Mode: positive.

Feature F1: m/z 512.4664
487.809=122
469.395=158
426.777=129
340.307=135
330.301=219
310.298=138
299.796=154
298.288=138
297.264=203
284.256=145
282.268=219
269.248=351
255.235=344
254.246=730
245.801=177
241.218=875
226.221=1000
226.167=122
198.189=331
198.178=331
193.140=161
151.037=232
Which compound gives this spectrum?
Best ion formula, uncertain: C31H62NO4+. Much of the strong signal is not assigned to this ion. RT 9.4 min.

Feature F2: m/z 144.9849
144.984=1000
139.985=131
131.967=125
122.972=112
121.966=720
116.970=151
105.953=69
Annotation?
Likely inorganic or metal-containing ion. This scan alone may not settle the call. (p = 0.71). RT 9.8 min.

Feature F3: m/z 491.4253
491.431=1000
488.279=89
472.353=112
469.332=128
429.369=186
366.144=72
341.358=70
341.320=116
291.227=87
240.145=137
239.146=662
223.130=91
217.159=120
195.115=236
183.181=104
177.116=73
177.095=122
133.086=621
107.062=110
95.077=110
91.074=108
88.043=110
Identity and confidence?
Ion formula C28H59O6+; adduct and structure open. This scan alone may not settle the call. RT 8.6 min.

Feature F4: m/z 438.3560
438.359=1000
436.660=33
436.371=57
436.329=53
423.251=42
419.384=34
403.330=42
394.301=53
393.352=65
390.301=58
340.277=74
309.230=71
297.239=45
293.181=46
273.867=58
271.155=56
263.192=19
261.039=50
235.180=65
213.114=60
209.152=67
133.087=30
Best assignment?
Candidate ion formulas, none certain: C26H48NO4+ (42% of fragment height). RT 7.3 min.

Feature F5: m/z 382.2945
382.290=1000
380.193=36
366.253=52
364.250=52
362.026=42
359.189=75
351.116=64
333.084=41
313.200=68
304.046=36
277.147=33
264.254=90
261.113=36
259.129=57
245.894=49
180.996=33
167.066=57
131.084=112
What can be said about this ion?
Best ion formula, uncertain: C20H41NNaO4+. This ion alone may not settle the call. RT 5.9 min.

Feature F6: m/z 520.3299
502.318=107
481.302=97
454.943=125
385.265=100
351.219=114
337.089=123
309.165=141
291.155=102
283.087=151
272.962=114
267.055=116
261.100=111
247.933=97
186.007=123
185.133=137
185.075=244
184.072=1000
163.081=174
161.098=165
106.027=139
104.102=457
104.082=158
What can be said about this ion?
Losses from the precursor: H2O to 502.318. Fragments with one fitting formula: 104.082 C3H10N3O+. RT 5.6 min.

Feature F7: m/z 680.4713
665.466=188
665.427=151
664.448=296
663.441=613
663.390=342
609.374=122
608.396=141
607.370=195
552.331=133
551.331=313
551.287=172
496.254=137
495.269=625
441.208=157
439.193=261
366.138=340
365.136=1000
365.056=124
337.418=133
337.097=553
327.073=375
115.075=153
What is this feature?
Best ion formula, uncertain: C42H67NO4P+. This scan alone may not settle the call. RT 8.9 min.

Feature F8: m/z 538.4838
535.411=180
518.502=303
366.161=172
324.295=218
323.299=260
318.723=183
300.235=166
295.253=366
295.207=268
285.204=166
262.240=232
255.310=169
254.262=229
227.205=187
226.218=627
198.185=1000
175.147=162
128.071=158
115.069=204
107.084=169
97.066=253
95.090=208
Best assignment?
Fragments with one fitting formula: 97.066 C6H9O+. Candidate ion formulas, none certain: C33H64NO4+ (51% of fragment height). RT 9.5 min.

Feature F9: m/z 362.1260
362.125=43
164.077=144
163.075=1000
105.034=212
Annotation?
Unknown. RT 6.1 min.

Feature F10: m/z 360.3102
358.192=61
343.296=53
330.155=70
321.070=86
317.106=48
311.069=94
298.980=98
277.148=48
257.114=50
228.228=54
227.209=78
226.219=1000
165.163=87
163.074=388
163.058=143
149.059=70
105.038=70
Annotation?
Likely formula C20H41NO4 ([M+H]+, ion C20H42NO4+). This scan alone may not settle the call. (p = 0.84). RT 5.9 min.
Peak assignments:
- 165.163: C12H21+ (C8H21NO4 lost)
- 226.219: C14H28NO+ (C6H14O3 lost)
Chance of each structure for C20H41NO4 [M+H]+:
- CCCCCCCCCCCCCC(=O)NCCOCCOCCO (in silico): 0.19
- other: 0.81

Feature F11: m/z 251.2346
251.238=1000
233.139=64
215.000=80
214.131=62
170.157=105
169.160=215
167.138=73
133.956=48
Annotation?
Ion formula C17H31O+; adduct and structure open. This scan alone may not settle the call. RT 6.4 min.

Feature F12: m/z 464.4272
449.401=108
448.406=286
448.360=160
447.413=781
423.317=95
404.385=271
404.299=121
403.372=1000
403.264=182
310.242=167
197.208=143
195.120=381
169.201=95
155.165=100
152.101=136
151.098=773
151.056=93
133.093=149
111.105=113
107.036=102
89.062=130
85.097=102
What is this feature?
Best ion formula, uncertain: C26H58NO5+. This scan alone may not settle the call. Much of the strong signal is not assigned to this ion. RT 8.6 min.

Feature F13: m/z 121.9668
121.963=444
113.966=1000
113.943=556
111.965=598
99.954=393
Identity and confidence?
Likely inorganic or metal-containing ion. This scan alone may not settle the call. (p = 0.77). RT 10.0 min.

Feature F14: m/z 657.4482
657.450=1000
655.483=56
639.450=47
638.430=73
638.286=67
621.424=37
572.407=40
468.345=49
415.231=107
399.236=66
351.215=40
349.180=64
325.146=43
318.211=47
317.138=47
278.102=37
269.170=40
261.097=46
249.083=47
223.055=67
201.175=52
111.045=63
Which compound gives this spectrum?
Best ion formula, uncertain: C34H66NaO10+. This ion alone may not settle the call. RT 7.7 min.

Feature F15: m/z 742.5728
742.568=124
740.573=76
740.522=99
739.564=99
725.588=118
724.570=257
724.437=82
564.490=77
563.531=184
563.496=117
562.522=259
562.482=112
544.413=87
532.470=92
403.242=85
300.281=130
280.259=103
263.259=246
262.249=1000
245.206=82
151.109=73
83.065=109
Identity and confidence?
Best ion formula, uncertain: C42H80NO9+. (p = 0.54). RT 9.0 min.
Peak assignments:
- 532.470: C34H62NO3+
- 562.482: C35H64NO4+ (C7H16O5 lost)
- 562.522: C36H68NO3+ (C6H12O6 lost)
- 724.570: C42H78NO8+ (H2O lost)

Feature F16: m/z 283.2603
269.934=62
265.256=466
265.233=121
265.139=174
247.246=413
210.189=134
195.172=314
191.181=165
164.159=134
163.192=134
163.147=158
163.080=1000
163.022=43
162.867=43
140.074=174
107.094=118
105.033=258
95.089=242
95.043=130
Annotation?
Best ion formula, uncertain: C18H35O2+. This scan alone may not settle the call. Much of the strong signal is not assigned to this ion. RT 5.8 min.

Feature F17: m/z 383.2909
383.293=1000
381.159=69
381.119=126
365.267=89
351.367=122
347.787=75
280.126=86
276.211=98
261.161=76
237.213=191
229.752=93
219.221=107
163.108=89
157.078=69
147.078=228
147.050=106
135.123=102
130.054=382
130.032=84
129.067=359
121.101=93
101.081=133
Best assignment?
Likely the lipid FA 16:1 amide of glutamine (C21H38N2O4, [M+H]+). RT 5.9 min.

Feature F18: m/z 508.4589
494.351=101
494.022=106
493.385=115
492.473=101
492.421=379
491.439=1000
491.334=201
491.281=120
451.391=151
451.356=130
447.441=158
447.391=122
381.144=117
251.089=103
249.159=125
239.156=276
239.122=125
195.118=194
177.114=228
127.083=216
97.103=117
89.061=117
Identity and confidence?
Fragments with one fitting formula: 97.103 C7H13+, 89.061 C4H9O2+. RT 8.6 min.

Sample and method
Organism or sample type: Homo sapiens
Instrument: maXis
Study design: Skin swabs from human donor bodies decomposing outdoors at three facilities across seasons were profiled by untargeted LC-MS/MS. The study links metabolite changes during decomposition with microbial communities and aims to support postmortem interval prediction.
Extract: 80% methanol
Treatment: decomposition of donor body outdoors
Material: skin swab
Method: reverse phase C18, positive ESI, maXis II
Clinical group: deceased
Study: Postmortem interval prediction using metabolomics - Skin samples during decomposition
